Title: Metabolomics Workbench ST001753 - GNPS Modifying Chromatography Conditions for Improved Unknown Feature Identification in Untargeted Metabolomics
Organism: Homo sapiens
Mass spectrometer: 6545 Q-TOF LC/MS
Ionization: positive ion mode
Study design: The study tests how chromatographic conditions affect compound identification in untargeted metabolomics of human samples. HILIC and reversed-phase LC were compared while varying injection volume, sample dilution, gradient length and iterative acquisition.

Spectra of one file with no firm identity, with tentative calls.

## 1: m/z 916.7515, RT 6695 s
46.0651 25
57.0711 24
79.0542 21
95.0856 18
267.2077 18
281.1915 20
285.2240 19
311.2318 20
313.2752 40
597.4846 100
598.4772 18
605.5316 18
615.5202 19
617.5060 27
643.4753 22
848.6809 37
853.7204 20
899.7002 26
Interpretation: By mass alone: 95.0856 C7H11+, 79.0542 C6H7+, 57.0711 C4H9+, 46.0651 C2H8N+.

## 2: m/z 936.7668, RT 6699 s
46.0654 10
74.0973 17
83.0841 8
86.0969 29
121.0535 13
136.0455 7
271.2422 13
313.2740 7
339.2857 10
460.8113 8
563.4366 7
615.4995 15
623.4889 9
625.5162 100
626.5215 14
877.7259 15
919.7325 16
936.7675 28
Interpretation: By mass alone: 86.0969 C5H12N+, 83.0841 C6H11+, 74.0973 C4H12N+, 46.0654 C2H8N+.

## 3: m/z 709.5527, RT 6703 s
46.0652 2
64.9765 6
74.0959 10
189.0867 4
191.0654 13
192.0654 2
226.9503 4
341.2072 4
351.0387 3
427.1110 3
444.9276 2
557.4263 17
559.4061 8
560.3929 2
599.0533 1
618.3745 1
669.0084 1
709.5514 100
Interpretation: By mass alone: 74.0959 C4H12N+, 46.0652 C2H8N+.

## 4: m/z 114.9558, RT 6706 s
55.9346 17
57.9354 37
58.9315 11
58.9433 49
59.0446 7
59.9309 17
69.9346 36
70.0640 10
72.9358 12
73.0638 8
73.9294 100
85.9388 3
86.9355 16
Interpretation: Likely inorganic or metal-containing ion.

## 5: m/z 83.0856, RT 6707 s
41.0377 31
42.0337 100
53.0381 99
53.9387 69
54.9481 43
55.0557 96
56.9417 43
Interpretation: The ion is C6H11+.

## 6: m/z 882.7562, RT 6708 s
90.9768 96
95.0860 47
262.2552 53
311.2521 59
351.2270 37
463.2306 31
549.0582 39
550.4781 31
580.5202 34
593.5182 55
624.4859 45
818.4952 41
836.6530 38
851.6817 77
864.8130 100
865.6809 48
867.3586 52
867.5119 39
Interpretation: Best ion formula, uncertain: C56H100NO6+.

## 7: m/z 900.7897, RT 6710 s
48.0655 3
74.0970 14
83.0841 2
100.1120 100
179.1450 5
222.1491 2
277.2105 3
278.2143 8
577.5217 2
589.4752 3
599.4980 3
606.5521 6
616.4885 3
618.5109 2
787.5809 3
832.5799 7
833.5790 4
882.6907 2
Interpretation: By mass alone: 100.1120 C6H14N+, 74.0970 C4H12N+.

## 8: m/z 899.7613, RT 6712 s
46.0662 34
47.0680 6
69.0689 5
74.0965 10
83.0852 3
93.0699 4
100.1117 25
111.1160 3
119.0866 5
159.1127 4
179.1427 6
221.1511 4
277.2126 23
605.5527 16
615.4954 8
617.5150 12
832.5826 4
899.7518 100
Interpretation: By mass alone: 111.1160 C8H15+, 100.1117 C6H14N+, 93.0699 C7H9+, 83.0852 C6H11+, 74.0965 C4H12N+, 69.0689 C5H9+, 46.0662 C2H8N+.

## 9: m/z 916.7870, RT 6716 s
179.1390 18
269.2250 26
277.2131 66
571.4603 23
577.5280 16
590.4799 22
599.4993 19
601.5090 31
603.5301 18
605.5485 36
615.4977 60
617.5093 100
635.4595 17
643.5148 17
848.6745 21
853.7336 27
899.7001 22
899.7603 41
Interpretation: Precursor loses NH3 to 899.7603.

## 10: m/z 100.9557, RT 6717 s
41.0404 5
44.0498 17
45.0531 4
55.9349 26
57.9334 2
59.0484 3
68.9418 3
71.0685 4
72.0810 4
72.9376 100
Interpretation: Likely inorganic or metal-containing ion.

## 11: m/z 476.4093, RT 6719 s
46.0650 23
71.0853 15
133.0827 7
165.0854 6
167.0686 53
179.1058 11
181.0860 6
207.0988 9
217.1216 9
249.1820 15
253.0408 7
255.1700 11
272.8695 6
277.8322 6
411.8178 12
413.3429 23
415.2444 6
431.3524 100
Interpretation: Best ion formula, uncertain: C30H54NO3+.
Annotated peaks: 431.3524: C28H47O3+ (loss of C2H7N); 413.3429: C28H45O2+ (loss of C2H9NO); 217.1216: C14H17O2+; 181.0860: C10H13O3+; 179.1058: C11H15O2+; 167.0686: C9H11O3+; 71.0853: C5H11+; 46.0650: C2H8N+

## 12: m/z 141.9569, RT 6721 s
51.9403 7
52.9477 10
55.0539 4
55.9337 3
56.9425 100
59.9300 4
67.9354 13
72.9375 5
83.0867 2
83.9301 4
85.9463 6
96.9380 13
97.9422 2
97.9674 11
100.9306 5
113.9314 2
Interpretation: Likely inorganic or metal-containing ion.

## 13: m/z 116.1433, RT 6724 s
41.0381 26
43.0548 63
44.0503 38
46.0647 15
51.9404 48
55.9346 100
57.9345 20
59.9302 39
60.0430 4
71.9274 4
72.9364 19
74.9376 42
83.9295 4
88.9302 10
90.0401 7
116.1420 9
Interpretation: C7H18N+; most likely C7H17N as [M+H]+. No structure assigned. Some main peaks are unassigned, so the spectrum may be mixed.

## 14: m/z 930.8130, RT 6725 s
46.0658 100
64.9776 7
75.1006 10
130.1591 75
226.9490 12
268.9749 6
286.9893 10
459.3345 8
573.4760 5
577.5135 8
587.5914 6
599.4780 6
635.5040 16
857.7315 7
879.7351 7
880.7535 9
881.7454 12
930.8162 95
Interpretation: By mass alone: 130.1591 C8H20N+, 46.0658 C2H8N+.

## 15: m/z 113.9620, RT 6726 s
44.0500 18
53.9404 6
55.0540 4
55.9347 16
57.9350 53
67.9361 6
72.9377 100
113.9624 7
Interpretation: Likely inorganic or metal-containing ion.

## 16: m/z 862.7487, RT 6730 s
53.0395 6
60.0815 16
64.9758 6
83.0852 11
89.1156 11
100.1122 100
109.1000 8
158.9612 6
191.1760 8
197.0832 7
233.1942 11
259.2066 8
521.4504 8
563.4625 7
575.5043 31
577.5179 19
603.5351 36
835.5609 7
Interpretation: By mass alone: 100.1122 C6H14N+, 83.0852 C6H11+, 60.0815 C3H10N+, 53.0395 C4H5+.

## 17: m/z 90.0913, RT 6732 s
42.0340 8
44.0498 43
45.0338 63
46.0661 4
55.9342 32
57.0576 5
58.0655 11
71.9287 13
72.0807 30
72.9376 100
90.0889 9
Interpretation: C4H12NO+; most likely C4H11NO as [M+H]+. No structure assigned. Class: Organonitrogen compounds.
Annotated peaks: 72.0807: C4H10N+ (loss of H2O); 58.0655: C3H8N+ (loss of CH4O); 46.0661: C2H8N+ (loss of C2H4O); 45.0338: C2H5O+ (loss of C2H7N); 44.0498: C2H6N+ (loss of C2H6O); 42.0340: C2H4N+ (loss of C2H8O)
Ranked candidates for C4H11NO [M+H]+: 2-(ethylamino)ethanol, CCNCCO (34%); Dimethylethanolamine, CN(C)CCO (19%); other (47%)

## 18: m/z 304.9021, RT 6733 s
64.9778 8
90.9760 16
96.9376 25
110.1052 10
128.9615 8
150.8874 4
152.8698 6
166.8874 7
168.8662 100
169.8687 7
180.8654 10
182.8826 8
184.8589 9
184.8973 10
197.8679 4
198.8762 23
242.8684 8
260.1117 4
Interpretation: Likely inorganic or metal-containing ion.

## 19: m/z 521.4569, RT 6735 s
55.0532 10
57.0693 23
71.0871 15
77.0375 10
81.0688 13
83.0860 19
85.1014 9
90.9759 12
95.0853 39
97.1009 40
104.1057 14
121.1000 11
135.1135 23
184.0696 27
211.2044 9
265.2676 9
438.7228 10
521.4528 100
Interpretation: By mass alone: 104.1057 C5H14NO+, 97.1009 C7H13+, 95.0853 C7H11+, 85.1014 C6H13+, 83.0860 C6H11+, 57.0693 C4H9+, 55.0532 C4H7+.

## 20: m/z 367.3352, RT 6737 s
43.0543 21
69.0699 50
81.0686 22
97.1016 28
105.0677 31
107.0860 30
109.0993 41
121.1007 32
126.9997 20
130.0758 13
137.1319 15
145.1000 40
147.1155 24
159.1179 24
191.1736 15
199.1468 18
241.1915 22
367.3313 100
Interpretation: By mass alone: 137.1319 C10H17+, 121.1007 C9H13+, 107.0860 C8H11+, 97.1016 C7H13+, 69.0699 C5H9+, 43.0543 C3H7+.

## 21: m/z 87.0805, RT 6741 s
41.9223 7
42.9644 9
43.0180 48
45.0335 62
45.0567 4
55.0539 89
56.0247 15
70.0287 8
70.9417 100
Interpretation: C5H11O+; most likely C5H10O as [M+H]+. No structure assigned. Class: Organooxygen compounds.
Annotated peaks: 55.0539: C4H7+ (loss of CH4O); 45.0335: C2H5O+ (loss of C3H6); 43.0180: C2H3O+ (loss of C3H8)
Ranked candidates for C5H10O [M+H]+: 2-Pentanone, CCCC(C)=O (17%); Isovaleraldehyde, CC(C)CC=O (4%); 2-penten-1-ol, CCC=CCO (3%); other (76%)

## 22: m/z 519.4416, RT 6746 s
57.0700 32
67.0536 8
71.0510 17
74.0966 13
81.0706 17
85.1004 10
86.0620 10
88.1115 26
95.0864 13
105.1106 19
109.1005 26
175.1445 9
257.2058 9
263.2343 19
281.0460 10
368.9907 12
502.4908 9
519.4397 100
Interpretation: By mass alone: 109.1005 C8H13+, 95.0864 C7H11+, 88.1115 C5H14N+, 85.1004 C6H13+, 81.0706 C6H9+, 74.0966 C4H12N+, 57.0700 C4H9+.

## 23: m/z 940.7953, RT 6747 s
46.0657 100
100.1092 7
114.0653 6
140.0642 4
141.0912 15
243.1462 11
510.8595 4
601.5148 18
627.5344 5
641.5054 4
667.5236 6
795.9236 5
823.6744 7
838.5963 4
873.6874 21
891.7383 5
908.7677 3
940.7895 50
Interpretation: By mass alone: 114.0653 C4H8N3O+, 46.0657 C2H8N+.

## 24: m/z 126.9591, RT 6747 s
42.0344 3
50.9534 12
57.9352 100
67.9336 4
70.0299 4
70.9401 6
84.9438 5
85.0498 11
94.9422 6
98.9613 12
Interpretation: Likely inorganic or metal-containing ion.

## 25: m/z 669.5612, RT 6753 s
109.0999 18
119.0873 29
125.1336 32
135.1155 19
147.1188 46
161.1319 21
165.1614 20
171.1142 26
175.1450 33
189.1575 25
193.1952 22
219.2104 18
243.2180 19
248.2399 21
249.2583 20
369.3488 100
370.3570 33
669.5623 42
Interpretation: By mass alone: 161.1319 C12H17+.
